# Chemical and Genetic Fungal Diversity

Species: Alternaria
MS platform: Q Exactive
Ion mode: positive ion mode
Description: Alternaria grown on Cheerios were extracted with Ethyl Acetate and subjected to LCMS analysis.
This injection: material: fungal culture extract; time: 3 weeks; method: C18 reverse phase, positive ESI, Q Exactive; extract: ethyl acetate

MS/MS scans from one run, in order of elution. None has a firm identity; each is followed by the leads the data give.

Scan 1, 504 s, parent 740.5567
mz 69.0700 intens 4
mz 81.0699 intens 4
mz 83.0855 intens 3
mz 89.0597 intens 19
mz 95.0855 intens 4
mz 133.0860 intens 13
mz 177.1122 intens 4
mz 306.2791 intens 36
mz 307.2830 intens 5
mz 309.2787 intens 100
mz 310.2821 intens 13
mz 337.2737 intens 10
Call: Low-mass fragments fit 133.0860 C6H13O3+, 89.0597 C4H9O2+. No formula scored well. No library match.

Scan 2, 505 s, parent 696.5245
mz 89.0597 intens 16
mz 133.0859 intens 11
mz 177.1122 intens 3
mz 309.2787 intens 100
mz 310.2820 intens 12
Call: Tentatively CCCCCCCCC=CCCCCCCCC(=O)OCCOCCOCCOCCOCCOCCOCCOCCOCCO or a related isomer (C36H70O11, [M+NH4]+). Class: Fatty Acyls.
Chance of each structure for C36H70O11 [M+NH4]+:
  CCCCCCCCC=CCCCCCCCC(=O)OCCOCCOCCOCCOCCOCCOCCOCCOCCO, p=65%
  other, p=35%
Peaks:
  m/z 89.0597 C4H9O2+
  m/z 133.0859 C6H13O3+
  m/z 309.2787 C20H37O2+

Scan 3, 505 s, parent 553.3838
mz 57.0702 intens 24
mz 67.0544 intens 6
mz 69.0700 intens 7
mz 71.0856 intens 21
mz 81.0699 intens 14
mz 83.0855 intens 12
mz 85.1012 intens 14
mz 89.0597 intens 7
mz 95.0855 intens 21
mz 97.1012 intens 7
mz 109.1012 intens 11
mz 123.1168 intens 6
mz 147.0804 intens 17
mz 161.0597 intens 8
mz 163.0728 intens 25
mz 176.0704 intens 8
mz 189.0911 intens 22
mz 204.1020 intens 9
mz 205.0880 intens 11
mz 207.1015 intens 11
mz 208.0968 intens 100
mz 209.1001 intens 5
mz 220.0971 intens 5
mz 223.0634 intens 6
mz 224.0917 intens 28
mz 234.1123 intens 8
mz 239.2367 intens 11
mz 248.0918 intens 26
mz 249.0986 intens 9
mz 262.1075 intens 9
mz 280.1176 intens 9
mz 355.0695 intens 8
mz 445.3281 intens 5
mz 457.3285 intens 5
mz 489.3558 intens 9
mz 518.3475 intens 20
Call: Tentative composition C30H53N2O7+. Another ion of the same compound would help confirm this.
Peaks:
  m/z 57.0702 C4H9+
  m/z 67.0544 C5H7+
  m/z 69.0700 C5H9+
  m/z 71.0856 C5H11+
  m/z 81.0699 C6H9+
  m/z 83.0855 C6H11+
  m/z 85.1012 C6H13+
  m/z 95.0855 C7H11+
  m/z 97.1012 C7H13+
  m/z 109.1012 C8H13+
  m/z 123.1168 C9H15+
  m/z 147.0804 C10H11O+
  m/z 161.0597 C10H9O2+
  m/z 176.0704 C10H10NO2+
  m/z 189.0911 C12H13O2+
  m/z 204.1020 C12H14NO2+
  m/z 205.0880 C15H11N+•
  m/z 207.1015 C12H15O3+
  m/z 208.0968 C11H14NO3+
  m/z 220.0971 C12H14NO3+
  m/z 224.0917 C11H14NO4+
  m/z 234.1123 C13H16NO3+
  m/z 239.2367 C16H31O+
  m/z 248.0918 C13H14NO4+
  m/z 262.1075 C14H16NO4+
  m/z 280.1176 C14H18NO5+
  m/z 445.3281 C23H45N2O6+
  m/z 457.3285 C24H45N2O6+
  m/z 518.3475 C30H48NO6+

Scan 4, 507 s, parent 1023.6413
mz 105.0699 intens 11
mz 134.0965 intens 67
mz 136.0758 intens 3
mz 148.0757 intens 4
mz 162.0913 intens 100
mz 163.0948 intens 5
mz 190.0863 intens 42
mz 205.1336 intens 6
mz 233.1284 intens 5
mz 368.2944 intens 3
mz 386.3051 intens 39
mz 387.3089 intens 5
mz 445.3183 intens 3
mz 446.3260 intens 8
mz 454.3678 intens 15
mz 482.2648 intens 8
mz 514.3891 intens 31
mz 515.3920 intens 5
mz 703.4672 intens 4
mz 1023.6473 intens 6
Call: Low-mass fragments fit 134.0965 C9H12N+, 105.0699 C8H9+. No formula scored well. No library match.

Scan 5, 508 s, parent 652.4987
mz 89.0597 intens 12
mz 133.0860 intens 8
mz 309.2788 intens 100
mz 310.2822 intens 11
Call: Tentatively CCCCCCCCC=CCCCCCCCC(=O)OCCOCCOCCOCCOCCOCCOCCOCCO or a related isomer (C34H66O10, [M+NH4]+). Class: Fatty Acyls.
Chance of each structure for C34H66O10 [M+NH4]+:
  CCCCCCCCC=CCCCCCCCC(=O)OCCOCCOCCOCCOCCOCCOCCOCCO, p=59%
  other, p=41%
Peaks:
  m/z 309.2788 C20H37O2+

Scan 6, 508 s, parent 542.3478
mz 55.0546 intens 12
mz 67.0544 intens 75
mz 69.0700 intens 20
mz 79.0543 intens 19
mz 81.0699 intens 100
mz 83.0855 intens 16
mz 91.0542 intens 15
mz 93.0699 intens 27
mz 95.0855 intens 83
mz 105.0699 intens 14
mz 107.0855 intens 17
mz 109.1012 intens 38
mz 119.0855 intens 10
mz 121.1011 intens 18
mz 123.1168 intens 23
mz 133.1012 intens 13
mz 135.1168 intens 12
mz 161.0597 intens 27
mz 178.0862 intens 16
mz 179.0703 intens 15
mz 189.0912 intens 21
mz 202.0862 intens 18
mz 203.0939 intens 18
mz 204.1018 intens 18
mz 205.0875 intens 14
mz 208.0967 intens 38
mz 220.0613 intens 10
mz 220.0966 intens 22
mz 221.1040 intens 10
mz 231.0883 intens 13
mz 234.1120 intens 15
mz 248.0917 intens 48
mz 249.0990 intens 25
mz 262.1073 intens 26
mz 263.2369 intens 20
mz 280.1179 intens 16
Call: Tentative composition C32H48NO6+.
Peaks:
  m/z 55.0546 C4H7+
  m/z 67.0544 C5H7+
  m/z 69.0700 C5H9+
  m/z 79.0543 C6H7+
  m/z 81.0699 C6H9+
  m/z 83.0855 C6H11+
  m/z 91.0542 C7H7+
  m/z 93.0699 C7H9+
  m/z 95.0855 C7H11+
  m/z 105.0699 C8H9+
  m/z 107.0855 C8H11+
  m/z 109.1012 C8H13+
  m/z 119.0855 C9H11+
  m/z 121.1011 C9H13+
  m/z 123.1168 C9H15+
  m/z 133.1012 C10H13+
  m/z 135.1168 C10H15+
  m/z 161.0597 C10H9O2+
  m/z 178.0862 C10H12NO2+
  m/z 179.0703 C10H11O3+
  m/z 189.0912 C12H13O2+
  m/z 202.0862 C12H12NO2+
  m/z 203.0939 C12H13NO2+•
  m/z 204.1018 C12H14NO2+
  m/z 208.0967 C11H14NO3+
  m/z 220.0613 C11H10NO4+
  m/z 220.0966 C12H14NO3+
  m/z 221.1040 C12H15NO3+•
  m/z 231.0883 C13H13NO3+•
  m/z 234.1120 C13H16NO3+
  m/z 248.0917 C13H14NO4+
  m/z 249.0990 C13H15NO4+•
  m/z 262.1073 C14H16NO4+
  m/z 263.2369 C18H31O+
  m/z 280.1179 C14H18NO5+

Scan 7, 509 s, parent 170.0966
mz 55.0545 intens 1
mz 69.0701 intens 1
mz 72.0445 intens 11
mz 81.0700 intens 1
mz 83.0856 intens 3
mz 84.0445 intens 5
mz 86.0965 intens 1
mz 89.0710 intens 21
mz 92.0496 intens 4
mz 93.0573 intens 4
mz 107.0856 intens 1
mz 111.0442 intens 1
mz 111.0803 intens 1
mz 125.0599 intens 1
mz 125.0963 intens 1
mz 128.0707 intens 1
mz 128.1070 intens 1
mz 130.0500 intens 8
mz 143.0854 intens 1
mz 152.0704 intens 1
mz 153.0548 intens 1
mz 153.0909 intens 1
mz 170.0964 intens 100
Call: The ion is C12H12N+.

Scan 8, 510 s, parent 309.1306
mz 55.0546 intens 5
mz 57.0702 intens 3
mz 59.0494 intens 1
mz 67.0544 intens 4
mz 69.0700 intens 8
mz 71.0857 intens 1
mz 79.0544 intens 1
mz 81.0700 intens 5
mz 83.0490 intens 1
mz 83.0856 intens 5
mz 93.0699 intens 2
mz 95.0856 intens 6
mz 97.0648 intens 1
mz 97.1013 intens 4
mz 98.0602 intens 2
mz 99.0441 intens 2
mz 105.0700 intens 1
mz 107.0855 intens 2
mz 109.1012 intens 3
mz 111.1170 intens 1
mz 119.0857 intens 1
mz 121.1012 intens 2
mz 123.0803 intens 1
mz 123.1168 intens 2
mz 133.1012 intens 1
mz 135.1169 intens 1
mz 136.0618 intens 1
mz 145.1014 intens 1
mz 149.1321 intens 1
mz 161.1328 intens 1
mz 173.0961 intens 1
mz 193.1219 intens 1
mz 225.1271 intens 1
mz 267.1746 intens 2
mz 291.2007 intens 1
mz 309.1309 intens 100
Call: C14H22NaO6+; most likely C14H22O6 as [M+Na]+. No structure assigned.
Peaks:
  m/z 55.0546 C4H7+
  m/z 57.0702 C4H9+
  m/z 59.0494 C3H7O+
  m/z 67.0544 C5H7+
  m/z 69.0700 C5H9+
  m/z 71.0857 C5H11+
  m/z 79.0544 C6H7+
  m/z 81.0700 C6H9+
  m/z 83.0490 C5H7O+
  m/z 83.0856 C6H11+
  m/z 93.0699 C7H9+
  m/z 95.0856 C7H11+
  m/z 97.0648 C6H9O+
  m/z 97.1013 C7H13+
  m/z 99.0441 C5H7O2+
  m/z 105.0700 C8H9+
  m/z 107.0855 C8H11+
  m/z 109.1012 C8H13+
  m/z 111.1170 C8H15+
  m/z 119.0857 C9H11+
  m/z 121.1012 C9H13+
  m/z 123.0803 C8H11O+
  m/z 123.1168 C9H15+
  m/z 133.1012 C10H13+
  m/z 135.1169 C10H15+
  m/z 145.1014 C11H13+
  m/z 149.1321 C11H17+
  m/z 161.1328 C12H17+
  m/z 173.0961 C12H13O+
  m/z 193.1219 C12H17O2+
  m/z 309.1309 precursor

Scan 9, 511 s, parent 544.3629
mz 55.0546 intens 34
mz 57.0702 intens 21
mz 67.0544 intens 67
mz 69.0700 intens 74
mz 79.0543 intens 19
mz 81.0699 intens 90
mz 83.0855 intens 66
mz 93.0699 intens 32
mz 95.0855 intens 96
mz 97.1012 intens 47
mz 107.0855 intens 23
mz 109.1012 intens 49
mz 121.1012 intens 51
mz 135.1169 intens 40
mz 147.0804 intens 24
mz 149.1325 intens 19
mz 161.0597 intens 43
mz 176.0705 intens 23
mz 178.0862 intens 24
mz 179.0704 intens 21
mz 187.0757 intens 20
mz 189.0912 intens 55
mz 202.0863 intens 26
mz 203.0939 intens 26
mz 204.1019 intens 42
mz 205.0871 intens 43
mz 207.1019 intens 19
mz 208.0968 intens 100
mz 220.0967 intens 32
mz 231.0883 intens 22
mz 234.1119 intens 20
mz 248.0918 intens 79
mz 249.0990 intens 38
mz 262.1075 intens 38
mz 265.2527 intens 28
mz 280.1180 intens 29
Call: Tentative composition C32H50NO6+. This scan alone may not settle the call.
Peaks:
  m/z 55.0546 C4H7+
  m/z 57.0702 C4H9+
  m/z 67.0544 C5H7+
  m/z 69.0700 C5H9+
  m/z 79.0543 C6H7+
  m/z 81.0699 C6H9+
  m/z 83.0855 C6H11+
  m/z 93.0699 C7H9+
  m/z 95.0855 C7H11+
  m/z 97.1012 C7H13+
  m/z 107.0855 C8H11+
  m/z 109.1012 C8H13+
  m/z 121.1012 C9H13+
  m/z 135.1169 C10H15+
  m/z 147.0804 C10H11O+
  m/z 149.1325 C11H17+
  m/z 161.0597 C10H9O2+
  m/z 176.0705 C10H10NO2+
  m/z 178.0862 C10H12NO2+
  m/z 179.0704 C10H11O3+
  m/z 187.0757 C12H11O2+
  m/z 189.0912 C12H13O2+
  m/z 202.0863 C12H12NO2+
  m/z 203.0939 C12H13NO2+•
  m/z 204.1019 C12H14NO2+
  m/z 207.1019 C12H15O3+
  m/z 208.0968 C11H14NO3+
  m/z 220.0967 C12H14NO3+
  m/z 231.0883 C13H13NO3+•
  m/z 234.1119 C13H16NO3+
  m/z 248.0918 C13H14NO4+
  m/z 249.0990 C13H15NO4+•
  m/z 262.1075 C14H16NO4+
  m/z 265.2527 C18H33O+
  m/z 280.1180 C14H18NO5+

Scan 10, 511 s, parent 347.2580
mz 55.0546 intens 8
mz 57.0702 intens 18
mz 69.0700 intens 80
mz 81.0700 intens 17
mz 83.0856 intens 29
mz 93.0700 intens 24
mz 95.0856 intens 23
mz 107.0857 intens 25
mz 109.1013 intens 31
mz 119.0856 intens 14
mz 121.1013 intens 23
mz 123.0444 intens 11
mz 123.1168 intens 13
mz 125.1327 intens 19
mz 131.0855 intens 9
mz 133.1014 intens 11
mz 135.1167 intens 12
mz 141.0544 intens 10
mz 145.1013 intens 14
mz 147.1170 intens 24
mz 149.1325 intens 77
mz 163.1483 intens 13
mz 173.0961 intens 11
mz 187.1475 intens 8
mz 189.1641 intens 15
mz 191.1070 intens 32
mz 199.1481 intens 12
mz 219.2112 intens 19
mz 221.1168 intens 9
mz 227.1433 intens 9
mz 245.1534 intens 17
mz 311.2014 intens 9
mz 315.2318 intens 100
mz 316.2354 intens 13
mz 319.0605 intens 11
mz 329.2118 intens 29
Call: C22H35O3+; most likely C22H34O3 as [M+H]+. No structure assigned.
Chance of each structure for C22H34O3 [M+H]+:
  Volemolide, COC12CCC3(C)C(CCC3C(C)C=CC(C)C(C)C)C1=CC(=O)O2, p=43%
  COC(=O)C1=CC(=O)CCC2(C)C1CCC2C(C)C=CC(C)C(C)C, p=6%
  Demethylincisterol A5, CC(=CC(C)C1CCC2C3=CC(=O)OC3(O)CCC21C)C(C)C(C)C, p=4%
  other, p=47%
Peaks:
  m/z 55.0546 C4H7+
  m/z 57.0702 C4H9+
  m/z 69.0700 C5H9+
  m/z 81.0700 C6H9+
  m/z 83.0856 C6H11+
  m/z 93.0700 C7H9+
  m/z 95.0856 C7H11+
  m/z 107.0857 C8H11+
  m/z 109.1013 C8H13+
  m/z 119.0856 C9H11+
  m/z 121.1013 C9H13+
  m/z 123.0444 C7H7O2+
  m/z 123.1168 C9H15+
  m/z 125.1327 C9H17+
  m/z 131.0855 C10H11+
  m/z 133.1014 C10H13+
  m/z 135.1167 C10H15+
  m/z 141.0544 C7H9O3+
  m/z 145.1013 C11H13+
  m/z 147.1170 C11H15+
  m/z 149.1325 C11H17+
  m/z 163.1483 C12H19+
  m/z 173.0961 C12H13O+
  m/z 187.1475 C14H19+
  m/z 189.1641 C14H21+
  m/z 191.1070 C12H15O2+
  m/z 199.1481 C15H19+
  m/z 219.2112 C16H27+
  m/z 221.1168 C13H17O3+
  m/z 245.1534 C16H21O2+
  m/z 315.2318 C21H31O2+

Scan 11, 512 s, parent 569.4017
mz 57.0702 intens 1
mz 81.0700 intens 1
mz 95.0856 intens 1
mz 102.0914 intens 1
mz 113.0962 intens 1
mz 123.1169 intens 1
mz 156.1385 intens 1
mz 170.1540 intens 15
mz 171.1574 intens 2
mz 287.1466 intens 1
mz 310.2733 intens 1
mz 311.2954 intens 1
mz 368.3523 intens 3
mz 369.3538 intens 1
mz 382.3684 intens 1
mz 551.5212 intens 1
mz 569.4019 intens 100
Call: Tentative composition C30H58NaO8+. Another ion of the same compound would help confirm this.

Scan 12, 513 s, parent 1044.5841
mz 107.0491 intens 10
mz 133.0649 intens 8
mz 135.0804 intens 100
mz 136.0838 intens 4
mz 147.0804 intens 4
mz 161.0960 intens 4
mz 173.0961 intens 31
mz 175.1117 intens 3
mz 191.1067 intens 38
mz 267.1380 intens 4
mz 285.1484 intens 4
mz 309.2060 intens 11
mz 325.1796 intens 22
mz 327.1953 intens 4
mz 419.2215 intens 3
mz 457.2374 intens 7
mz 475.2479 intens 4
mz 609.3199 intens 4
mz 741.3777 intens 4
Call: C63H82NO12+; most likely C63H78O12 as [M+NH4]+. No structure assigned.
Peaks:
  m/z 107.0491 C7H7O+
  m/z 133.0649 C9H9O+
  m/z 135.0804 C9H11O+
  m/z 147.0804 C10H11O+
  m/z 173.0961 C12H13O+
  m/z 191.1067 C12H15O2+
  m/z 285.1484 C18H21O3+
  m/z 309.2060 C18H29O4+
  m/z 325.1796 C21H25O3+
  m/z 327.1953 C21H27O3+
  m/z 457.2374 C30H33O4+
  m/z 475.2479 C30H35O5+
  m/z 609.3199 C39H45O6+
  m/z 741.3777 C48H53O7+

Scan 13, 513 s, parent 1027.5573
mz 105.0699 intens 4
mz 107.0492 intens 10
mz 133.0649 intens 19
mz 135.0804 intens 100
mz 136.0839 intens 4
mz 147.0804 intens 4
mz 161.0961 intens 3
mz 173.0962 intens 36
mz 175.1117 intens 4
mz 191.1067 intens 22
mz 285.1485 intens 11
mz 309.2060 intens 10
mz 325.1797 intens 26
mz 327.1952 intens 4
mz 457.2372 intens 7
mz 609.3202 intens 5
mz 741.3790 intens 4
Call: Tentative composition C63H79O12+.
Peaks:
  m/z 105.0699 C8H9+
  m/z 107.0492 C7H7O+
  m/z 133.0649 C9H9O+
  m/z 135.0804 C9H11O+
  m/z 147.0804 C10H11O+
  m/z 173.0962 C12H13O+
  m/z 191.1067 C12H15O2+
  m/z 285.1485 C18H21O3+
  m/z 309.2060 C18H29O4+
  m/z 325.1797 C21H25O3+
  m/z 457.2372 C30H33O4+
  m/z 609.3202 C39H45O6+

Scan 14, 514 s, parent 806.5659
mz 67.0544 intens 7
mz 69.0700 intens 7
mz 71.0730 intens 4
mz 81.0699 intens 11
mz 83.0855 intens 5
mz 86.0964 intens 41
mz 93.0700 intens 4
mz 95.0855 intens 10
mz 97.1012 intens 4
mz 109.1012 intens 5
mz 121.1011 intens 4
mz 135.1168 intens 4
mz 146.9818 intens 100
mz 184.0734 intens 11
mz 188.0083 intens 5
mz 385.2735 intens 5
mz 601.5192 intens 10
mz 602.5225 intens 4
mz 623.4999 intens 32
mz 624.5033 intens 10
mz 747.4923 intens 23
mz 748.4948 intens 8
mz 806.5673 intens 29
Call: C44H82NNaO8P+; most likely C44H82NO8P as [M+Na]+. No structure assigned. Class: Glycerophospholipids.
Peaks:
  m/z 67.0544 C5H7+
  m/z 69.0700 C5H9+
  m/z 81.0699 C6H9+
  m/z 83.0855 C6H11+
  m/z 86.0964 C5H12N+
  m/z 95.0855 C7H11+
  m/z 109.1012 C8H13+
  m/z 121.1011 C9H13+
  m/z 146.9818 C2H5NaO4P+
  m/z 188.0083 C4H8NNaO4P+
  m/z 385.2735 C25H37O3+
  m/z 747.4923 C41H73NaO8P+
  m/z 806.5673 precursor

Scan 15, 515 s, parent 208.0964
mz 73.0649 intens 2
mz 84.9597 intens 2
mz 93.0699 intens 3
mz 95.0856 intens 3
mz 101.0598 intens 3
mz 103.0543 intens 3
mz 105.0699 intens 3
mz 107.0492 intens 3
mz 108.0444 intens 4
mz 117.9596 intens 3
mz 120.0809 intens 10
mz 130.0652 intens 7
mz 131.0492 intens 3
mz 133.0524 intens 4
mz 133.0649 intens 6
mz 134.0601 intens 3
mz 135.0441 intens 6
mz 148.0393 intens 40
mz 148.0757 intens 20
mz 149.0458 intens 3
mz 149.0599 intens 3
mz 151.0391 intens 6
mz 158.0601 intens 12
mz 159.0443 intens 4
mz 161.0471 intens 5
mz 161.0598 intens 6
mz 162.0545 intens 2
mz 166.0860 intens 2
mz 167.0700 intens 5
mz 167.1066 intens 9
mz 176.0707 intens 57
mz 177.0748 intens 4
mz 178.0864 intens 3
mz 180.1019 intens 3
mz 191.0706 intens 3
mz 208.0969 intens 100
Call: C11H14NO3+; most likely C11H13NO3 as [M+H]+. No structure assigned.
Peaks:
  m/z 93.0699 C7H9+
  m/z 95.0856 C7H11+
  m/z 101.0598 C5H9O2+
  m/z 103.0543 C8H7+
  m/z 105.0699 C8H9+
  m/z 107.0492 C7H7O+
  m/z 108.0444 C6H6NO+
  m/z 120.0809 C8H10N+
  m/z 130.0652 C9H8N+
  m/z 131.0492 C9H7O+
  m/z 133.0649 C9H9O+
  m/z 134.0601 C8H8NO+
  m/z 135.0441 C8H7O2+
  m/z 148.0393 C8H6NO2+
  m/z 148.0757 C9H10NO+
  m/z 149.0599 C9H9O2+
  m/z 151.0391 C8H7O3+
  m/z 158.0601 C10H8NO+
  m/z 159.0443 C10H7O2+
  m/z 161.0598 C10H9O2+
  m/z 162.0545 C9H8NO2+
  m/z 166.0860 C9H12NO2+
  m/z 167.0700 C9H11O3+
  m/z 176.0707 C10H10NO2+
  m/z 178.0864 C10H12NO2+
  m/z 180.1019 C10H14NO2+
  m/z 191.0706 C11H11O3+
  m/z 208.0969 precursor

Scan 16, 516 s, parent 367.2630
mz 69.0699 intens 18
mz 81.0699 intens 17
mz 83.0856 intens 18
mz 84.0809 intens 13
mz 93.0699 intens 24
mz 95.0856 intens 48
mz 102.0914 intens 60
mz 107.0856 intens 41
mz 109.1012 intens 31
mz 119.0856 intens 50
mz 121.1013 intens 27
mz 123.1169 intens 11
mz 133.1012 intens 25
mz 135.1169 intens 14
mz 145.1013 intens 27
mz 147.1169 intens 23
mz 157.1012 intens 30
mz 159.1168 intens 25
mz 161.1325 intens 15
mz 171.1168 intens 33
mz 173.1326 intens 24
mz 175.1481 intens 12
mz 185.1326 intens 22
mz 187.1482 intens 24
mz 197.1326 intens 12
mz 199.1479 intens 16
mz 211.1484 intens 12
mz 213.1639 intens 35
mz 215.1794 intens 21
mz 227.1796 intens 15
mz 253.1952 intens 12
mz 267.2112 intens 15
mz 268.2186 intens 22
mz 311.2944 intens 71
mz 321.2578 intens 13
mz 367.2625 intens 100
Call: Losses from the precursor: CH2O2 to 321.2578. Low-mass fragments fit 173.1326 C13H17+, 171.1168 C13H15+, 161.1325 C12H17+, 159.1168 C12H15+, 157.1012 C12H13+, 147.1169 C11H15+, 145.1013 C11H13+, 135.1169 C10H15+, 133.1012 C10H13+, 123.1169 C9H15+, 121.1013 C9H13+, 119.0856 C9H11+, 109.1012 C8H13+, 107.0856 C8H11+, 102.0914 C5H12NO+, 95.0856 C7H11+, 93.0699 C7H9+, 84.0809 C5H10N+, 83.0856 C6H11+, 81.0699 C6H9+, 69.0699 C5H9+. No formula scored well. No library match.
